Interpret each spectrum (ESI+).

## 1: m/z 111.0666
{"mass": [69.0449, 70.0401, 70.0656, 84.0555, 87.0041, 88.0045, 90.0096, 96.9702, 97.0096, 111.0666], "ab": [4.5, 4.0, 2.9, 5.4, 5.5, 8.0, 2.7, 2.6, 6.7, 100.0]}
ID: Composition C4H7N4+; not identified further. RT 8.7 min.

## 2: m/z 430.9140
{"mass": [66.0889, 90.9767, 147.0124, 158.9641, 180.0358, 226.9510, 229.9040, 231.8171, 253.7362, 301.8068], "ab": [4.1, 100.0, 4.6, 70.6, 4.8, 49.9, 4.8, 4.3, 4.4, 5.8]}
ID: Reads as salt cluster ion (C6H6O12Na7+). RT 8.7 min.

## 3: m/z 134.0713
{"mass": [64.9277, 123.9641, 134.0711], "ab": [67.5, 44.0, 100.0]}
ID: Composition C7H8N3+; not identified further. This scan alone may not settle the call. Much of the strong signal is not assigned to this ion. RT 8.7 min.

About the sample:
Mass spectrometer: Q Exactive
Method: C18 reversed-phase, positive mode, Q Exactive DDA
Run type: blank
Study: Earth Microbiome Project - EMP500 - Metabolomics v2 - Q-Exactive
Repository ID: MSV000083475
